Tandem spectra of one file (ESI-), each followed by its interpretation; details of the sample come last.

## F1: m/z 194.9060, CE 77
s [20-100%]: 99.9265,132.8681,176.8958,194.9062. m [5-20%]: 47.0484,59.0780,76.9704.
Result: Likely inorganic or metal-containing ion. A better scan would help confirm this. Estimated probability 0.78. It comes off at 3.0 min.

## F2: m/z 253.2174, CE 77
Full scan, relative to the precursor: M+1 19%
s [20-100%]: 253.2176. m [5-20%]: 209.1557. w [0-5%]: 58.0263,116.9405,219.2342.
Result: Ion formula C16H29O2-; adduct and structure open. Possibly formed in the source. It comes off at 2.9 min.

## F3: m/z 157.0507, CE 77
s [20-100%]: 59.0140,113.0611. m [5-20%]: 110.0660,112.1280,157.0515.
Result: C7H9O4-; most likely C7H10O4 as [M-H]-. No structure assigned. Estimated probability 0.89. The spectrum may be mixed. It comes off at 2.9 min.
Chance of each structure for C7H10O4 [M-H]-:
- hept-2-enedioic acid, O=C(O)C=CCCCC(=O)O, p=28%
- 4-acetyloxy-2-methylbut-3-enoic acid, CC(=O)OC=CC(C)C(=O)O, p=6%
- 2-[(2R)-2-methyl-5-oxooxolan-2-yl]acetic acid, CC1(CC(=O)O)CCC(=O)O1, p=5%
- 2,3-dimethyl-5-oxooxolane-2-carboxylic acid, CC1CC(=O)OC1(C)C(=O)O, p=5%
- none of these, p=56%
Peaks:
- m/z 59.0140 C2H3O2- (loss of C5H6O2)
- m/z 113.0611 C6H9O2- (loss of CO2)
- m/z 157.0515 precursor

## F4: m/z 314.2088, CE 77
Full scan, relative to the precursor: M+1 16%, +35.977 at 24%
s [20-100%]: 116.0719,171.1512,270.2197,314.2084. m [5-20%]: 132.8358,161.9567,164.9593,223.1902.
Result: [M-H]- of C15H29N3O4; a weak lead is CC(C)C(N)C(=O)NC(C(=O)NC(C(=O)O)C(C)C)C(C)C or something close to it. Likely class: Polypeptides. Estimated probability 0.68. It comes off at 2.9 min.
Chance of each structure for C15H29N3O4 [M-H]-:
- CC(C)C(N)C(=O)NC(C(=O)NC(C(=O)O)C(C)C)C(C)C, p=68%
- none of these, p=32%
Peaks:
- m/z 116.0719 C5H10NO2- (loss of C10H18N2O2)
- m/z 171.1512 C9H19N2O- (loss of C6H9NO3)
- m/z 270.2197 C14H28N3O2- (loss of CO2)
- m/z 314.2084 precursor

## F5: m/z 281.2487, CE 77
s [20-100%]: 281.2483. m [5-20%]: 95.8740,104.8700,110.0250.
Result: Ion formula C18H33O2-; adduct and structure open. Possibly formed in the source. The spectrum may be mixed. It comes off at 2.8 min.

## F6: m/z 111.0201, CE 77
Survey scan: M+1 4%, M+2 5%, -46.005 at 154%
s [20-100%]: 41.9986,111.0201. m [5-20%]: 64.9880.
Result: Ion formula C4H3N2O2-; adduct and structure open. A better scan would help confirm this. Estimated probability 0.98. It comes off at 2.8 min.
Peaks:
- m/z 41.9986 CNO- (loss of C3H3NO)
- m/z 111.0201 precursor

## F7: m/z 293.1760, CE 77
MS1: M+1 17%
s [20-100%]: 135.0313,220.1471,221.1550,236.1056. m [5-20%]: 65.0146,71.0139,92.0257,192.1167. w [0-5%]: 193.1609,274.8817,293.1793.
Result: [M-H]- of C17H26O4; best candidate, uncertain: CC(C)(C)C1=CC(O)(CCC(=O)O)C=C(C(C)(C)C)C1=O. Likely class: Prenol lipids. Estimated probability 0.54. It comes off at 2.9 min.
Chance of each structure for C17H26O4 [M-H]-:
- CC(C)(C)C1=CC(O)(CCC(=O)O)C=C(C(C)(C)C)C1=O, p=54%
- 2-(3,5-ditert-butyl-4-hydroxyphenoxy)propanoic acid, CC(Oc1cc(C(C)(C)C)c(O)c(C(C)(C)C)c1)C(=O)O, p=14%
- none of these, p=32%
Peaks:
- m/z 71.0139 C3H3O2-
- m/z 193.1609 C13H21O- (loss of C4H4O3)
- m/z 220.1471 C14H20O2-•
- m/z 221.1550 C14H21O2- (loss of C3H4O2)
- m/z 236.1056 C13H16O4-•
- m/z 293.1793 precursor

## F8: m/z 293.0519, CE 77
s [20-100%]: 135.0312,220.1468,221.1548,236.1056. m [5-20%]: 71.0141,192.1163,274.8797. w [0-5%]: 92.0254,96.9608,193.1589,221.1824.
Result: No annotation. The spectrum may be mixed. It comes off at 2.9 min.

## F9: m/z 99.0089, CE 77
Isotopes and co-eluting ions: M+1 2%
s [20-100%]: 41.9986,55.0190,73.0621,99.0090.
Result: C4H3O3-; most likely C4H4O3 as [M-H]-. No structure assigned. Estimated probability 0.86. It comes off at 3.0 min.
Chance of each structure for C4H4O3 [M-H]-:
- Succinic anhydride, O=C1CCC(=O)O1, p=30%
- O=C(O)C1C2OC21 (in silico), p=3%
- none of these, p=67%
Peaks:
- m/z 55.0190 C3H3O- (loss of CO2)
- m/z 99.0090 precursor

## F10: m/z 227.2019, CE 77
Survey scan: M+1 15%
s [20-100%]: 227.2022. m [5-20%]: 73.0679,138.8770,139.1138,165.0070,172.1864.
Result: C14H27O2-; most likely C14H28O2 as [M-H]-. No structure assigned. It comes off at 2.9 min.

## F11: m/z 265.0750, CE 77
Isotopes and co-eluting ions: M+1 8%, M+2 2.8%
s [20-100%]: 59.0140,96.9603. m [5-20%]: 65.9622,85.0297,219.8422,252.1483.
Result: Ion formula C10H17O6S-; adduct and structure open. A better scan would help confirm this. Estimated probability 0.92. It comes off at 2.9 min.
Peaks:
- m/z 59.0140 C2H3O2-
- m/z 85.0297 C4H5O2- (loss of C6H12O4S)
- m/z 96.9603 HO4S- (loss of C10H16O2)

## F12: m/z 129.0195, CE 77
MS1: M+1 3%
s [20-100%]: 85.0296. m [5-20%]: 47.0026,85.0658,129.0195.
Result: C5H5O4-; most likely C5H6O4 as [M-H]-. No structure assigned. Estimated probability 0.89. It comes off at 2.9 min.
Chance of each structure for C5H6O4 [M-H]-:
- Itaconic acid, C=C(CC(=O)O)C(=O)O, p=30%
- Citraconic acid, CC(=CC(=O)O)C(=O)O, p=10%
- none of these, p=60%
Peaks:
- m/z 85.0296 C4H5O2- (loss of CO2)
- m/z 129.0195 precursor

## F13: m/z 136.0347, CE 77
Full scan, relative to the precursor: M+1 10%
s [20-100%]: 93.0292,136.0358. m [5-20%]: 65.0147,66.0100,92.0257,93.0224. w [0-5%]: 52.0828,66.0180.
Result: Ion formula C5H3N4O-; adduct and structure open. The selected precursor is its M+1 isotope peak. It comes off at 2.9 min.

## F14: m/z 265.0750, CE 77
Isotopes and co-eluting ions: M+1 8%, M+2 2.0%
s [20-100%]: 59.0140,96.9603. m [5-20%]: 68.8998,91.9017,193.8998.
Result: C10H17O6S-; most likely C10H18O6S as [M-H]-. No structure assigned. A better scan would help confirm this. Estimated probability 0.73. It comes off at 2.8 min.
Peaks:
- m/z 59.0140 C2H3O2-
- m/z 96.9603 HO4S- (loss of C10H16O2)

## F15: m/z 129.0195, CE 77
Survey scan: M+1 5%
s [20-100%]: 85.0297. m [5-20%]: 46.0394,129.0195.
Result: C5H5O4-; most likely C5H6O4 as [M-H]-. No structure assigned. A better scan would help confirm this. Estimated probability 0.93. It comes off at 2.9 min.
Chance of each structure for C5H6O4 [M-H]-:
- Itaconic acid, C=C(CC(=O)O)C(=O)O, p=26%
- 2-(4-oxooxetan-2-yl)acetic acid, O=C(O)CC1CC(=O)O1, p=3%
- O=C1CCC(C(=O)O)O1, p=3%
- none of these, p=68%
Peaks:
- m/z 85.0297 C4H5O2- (loss of CO2)
- m/z 129.0195 precursor

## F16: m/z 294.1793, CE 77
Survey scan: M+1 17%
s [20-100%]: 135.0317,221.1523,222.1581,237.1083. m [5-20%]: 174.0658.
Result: Ion formula C17H25O4-; adduct and structure open. The selected precursor is its M+1 isotope peak. It comes off at 2.9 min.

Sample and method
Source: Escherichia coli
Acquired on: Thermo Orbitrap Exploris 240
Sample metadata: dose: 4x MIC; material: bacterial cell pellet; time: 0 h; strain: clinical isolate
Data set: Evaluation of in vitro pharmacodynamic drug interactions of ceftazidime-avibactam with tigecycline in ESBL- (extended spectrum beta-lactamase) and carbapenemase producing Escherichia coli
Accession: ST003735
